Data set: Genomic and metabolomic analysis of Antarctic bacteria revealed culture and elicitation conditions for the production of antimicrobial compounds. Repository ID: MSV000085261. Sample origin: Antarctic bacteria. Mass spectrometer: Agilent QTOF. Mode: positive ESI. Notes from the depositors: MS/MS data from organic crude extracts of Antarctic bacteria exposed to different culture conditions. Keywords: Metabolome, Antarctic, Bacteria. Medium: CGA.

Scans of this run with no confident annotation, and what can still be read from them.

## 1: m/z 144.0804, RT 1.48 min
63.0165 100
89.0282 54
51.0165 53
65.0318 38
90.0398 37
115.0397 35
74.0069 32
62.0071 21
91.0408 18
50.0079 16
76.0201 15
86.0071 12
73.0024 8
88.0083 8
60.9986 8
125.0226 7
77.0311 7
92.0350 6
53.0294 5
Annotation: Ion formula C10H10N+; adduct and structure open. A better scan would help confirm this. Some main peaks are unassigned, so the spectrum may be mixed.

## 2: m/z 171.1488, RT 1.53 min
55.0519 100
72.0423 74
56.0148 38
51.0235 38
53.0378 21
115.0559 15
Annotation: Ion C9H19N2O+, likely [M+H]+ of C9H18N2O; structure open. Some main peaks are unassigned, so the spectrum may be mixed.

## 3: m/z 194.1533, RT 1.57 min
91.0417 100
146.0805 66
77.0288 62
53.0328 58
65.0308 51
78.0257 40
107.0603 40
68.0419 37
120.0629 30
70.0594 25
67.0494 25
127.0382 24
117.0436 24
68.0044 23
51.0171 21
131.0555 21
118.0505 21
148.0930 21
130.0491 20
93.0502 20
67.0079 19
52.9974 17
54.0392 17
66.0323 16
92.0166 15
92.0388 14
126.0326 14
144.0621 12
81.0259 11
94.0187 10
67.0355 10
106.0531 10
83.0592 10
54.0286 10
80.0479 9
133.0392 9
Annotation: Ion formula probably C12H20NO+. Some main peaks are unassigned, so the spectrum may be mixed.

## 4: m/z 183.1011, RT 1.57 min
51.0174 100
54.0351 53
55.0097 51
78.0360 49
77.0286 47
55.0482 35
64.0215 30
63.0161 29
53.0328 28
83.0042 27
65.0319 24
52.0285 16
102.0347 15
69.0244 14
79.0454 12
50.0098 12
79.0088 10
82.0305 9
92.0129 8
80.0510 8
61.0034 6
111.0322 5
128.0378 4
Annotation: Ion formula probably C10H15O3+. A better scan would help confirm this. Some main peaks are unassigned, so the spectrum may be mixed.

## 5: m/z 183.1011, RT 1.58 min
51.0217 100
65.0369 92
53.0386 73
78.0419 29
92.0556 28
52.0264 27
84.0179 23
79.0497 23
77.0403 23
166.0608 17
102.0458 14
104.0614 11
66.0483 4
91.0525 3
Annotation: Ion C10H15O3+, likely [M+H]+ of C10H14O3; structure open.
Assigned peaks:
  51.0217 C4H3+
  53.0386 C4H5+
  65.0369 C5H5+
Possible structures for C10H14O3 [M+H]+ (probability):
  Xylariolide F, Cc1oc(=O)ccc1CCC(C)O: 0.34
  Xylariolide E, CCC(O)Cc1ccc(=O)oc1C: 0.13
  2,6-bis(hydroxymethyl)-3,4-dimethylphenol, Cc1cc(CO)c(O)c(CO)c1C: 0.09
  not listed: 0.44

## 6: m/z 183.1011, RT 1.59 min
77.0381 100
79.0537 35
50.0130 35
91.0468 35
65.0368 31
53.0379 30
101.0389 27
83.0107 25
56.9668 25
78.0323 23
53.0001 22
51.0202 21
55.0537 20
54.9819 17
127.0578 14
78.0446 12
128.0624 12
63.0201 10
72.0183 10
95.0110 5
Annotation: Ion C10H15O3+, likely [M+H]+ of C10H14O3; structure open.
Assigned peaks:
  53.0379 C4H5+
  55.0537 C4H7+
  65.0368 C5H5+
  77.0381 C6H5+
  79.0537 C6H7+
  95.0110 C5H3O2+
  101.0389 C8H5+
Possible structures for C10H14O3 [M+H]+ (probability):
  Xylariolide F, Cc1oc(=O)ccc1CCC(C)O: 0.11
  not listed: 0.89

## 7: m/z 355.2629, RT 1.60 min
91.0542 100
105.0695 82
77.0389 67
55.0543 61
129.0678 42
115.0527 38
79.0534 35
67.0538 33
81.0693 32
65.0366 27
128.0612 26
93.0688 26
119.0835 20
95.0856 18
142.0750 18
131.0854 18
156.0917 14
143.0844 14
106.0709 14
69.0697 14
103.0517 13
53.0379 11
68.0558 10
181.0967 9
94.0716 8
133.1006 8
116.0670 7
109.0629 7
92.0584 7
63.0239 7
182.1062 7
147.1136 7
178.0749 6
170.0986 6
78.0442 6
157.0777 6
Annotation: Formula candidates: C24H35O2+ 0.64. If C24H35O2+: fragments: 143.0844 C11H11+, 133.1006 C10H13+, 131.0854 C10H11+, 129.0678 C10H9+, 119.0835 C9H11+, 115.0527 C9H7+, 109.0629 C7H9O+, 105.0695 C8H9+, 95.0856 C7H11+, 93.0688 C7H9+, 91.0542 C7H7+, 81.0693 C6H9+, 79.0534 C6H7+, 77.0389 C6H5+, 69.0697 C5H9+, 67.0538 C5H7+, 63.0239 C5H3+, 55.0543 C4H7+, 53.0379 C4H5+.

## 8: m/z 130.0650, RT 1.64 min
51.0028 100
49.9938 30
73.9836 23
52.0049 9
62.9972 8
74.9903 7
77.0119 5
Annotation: Ion formula probably C9H8N+. Some main peaks are unassigned, so the spectrum may be mixed.

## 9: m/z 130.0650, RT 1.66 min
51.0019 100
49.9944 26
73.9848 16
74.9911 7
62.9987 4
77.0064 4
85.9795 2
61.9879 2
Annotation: Ion formula probably C9H8N+. Some main peaks are unassigned, so the spectrum may be mixed.

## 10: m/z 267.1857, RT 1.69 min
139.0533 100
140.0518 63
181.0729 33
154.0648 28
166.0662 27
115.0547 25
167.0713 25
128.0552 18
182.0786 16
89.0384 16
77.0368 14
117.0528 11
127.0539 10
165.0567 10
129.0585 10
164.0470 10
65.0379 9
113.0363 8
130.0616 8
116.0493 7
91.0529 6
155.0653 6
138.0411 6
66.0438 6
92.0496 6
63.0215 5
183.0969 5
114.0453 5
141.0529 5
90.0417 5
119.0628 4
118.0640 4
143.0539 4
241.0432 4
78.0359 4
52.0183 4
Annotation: Probably not a sample metabolite as such: calcium adduct ion, CaC14H29NO+.

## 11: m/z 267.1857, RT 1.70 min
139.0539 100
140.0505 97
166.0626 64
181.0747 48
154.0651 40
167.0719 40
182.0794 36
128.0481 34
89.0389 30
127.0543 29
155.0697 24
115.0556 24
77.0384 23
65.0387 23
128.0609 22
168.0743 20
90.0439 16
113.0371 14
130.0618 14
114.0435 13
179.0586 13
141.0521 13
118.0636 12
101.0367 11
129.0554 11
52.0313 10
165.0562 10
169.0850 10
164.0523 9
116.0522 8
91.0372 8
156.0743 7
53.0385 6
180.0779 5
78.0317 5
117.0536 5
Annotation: Probably not a sample metabolite as such: calcium adduct ion, CaC14H29NO+.

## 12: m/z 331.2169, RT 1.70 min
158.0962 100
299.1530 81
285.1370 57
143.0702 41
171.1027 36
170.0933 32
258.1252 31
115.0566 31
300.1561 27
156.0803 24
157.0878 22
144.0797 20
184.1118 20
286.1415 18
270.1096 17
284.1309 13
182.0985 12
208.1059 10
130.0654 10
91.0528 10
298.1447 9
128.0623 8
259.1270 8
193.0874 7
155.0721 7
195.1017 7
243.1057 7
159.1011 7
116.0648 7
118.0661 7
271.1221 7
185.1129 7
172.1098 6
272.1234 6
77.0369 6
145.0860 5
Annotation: [M]+ of C23H27N2; best candidate, uncertain: CN1C(=CC2=[N+](C)c3ccccc3C2(C)C)C(C)(C)c2ccccc21. Some main peaks are unassigned, so the spectrum may be mixed.

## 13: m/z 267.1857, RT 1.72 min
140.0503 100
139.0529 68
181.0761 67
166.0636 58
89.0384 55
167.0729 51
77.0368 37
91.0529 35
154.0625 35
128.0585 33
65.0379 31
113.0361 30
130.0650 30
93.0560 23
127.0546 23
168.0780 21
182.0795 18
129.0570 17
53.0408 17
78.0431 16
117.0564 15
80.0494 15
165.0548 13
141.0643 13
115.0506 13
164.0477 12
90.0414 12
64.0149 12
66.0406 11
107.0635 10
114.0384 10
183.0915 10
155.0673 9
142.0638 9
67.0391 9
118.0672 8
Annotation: Probably not a sample metabolite as such: calcium adduct ion, CaC14H29NO+.

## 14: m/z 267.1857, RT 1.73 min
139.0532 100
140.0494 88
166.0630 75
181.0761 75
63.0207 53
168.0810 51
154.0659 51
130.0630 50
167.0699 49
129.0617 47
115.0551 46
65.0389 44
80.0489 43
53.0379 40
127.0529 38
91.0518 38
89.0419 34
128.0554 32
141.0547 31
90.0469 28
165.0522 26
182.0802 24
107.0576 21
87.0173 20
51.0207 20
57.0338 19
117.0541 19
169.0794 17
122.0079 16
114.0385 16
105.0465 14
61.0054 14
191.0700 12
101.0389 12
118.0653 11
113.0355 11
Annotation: Probably not a sample metabolite as such: calcium adduct ion, CaC14H29NO+.

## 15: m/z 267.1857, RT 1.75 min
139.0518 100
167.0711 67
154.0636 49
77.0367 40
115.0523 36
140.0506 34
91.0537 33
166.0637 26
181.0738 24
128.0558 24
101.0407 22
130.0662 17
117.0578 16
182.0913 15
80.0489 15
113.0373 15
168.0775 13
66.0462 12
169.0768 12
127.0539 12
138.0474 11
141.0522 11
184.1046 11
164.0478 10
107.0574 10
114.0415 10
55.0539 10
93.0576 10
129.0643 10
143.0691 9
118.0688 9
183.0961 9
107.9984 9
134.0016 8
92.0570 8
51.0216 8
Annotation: Probably not a sample metabolite as such: calcium adduct ion, CaC14H29NO+.

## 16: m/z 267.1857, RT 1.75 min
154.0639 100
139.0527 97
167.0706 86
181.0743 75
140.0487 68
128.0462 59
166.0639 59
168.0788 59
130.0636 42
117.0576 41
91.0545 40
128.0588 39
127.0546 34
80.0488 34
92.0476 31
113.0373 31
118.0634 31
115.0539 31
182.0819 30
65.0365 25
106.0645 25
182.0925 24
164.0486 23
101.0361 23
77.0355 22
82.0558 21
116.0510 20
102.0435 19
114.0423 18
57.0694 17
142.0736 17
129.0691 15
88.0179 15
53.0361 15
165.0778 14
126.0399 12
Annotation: Probably not a sample metabolite as such: calcium adduct ion, CaC14H29NO+.
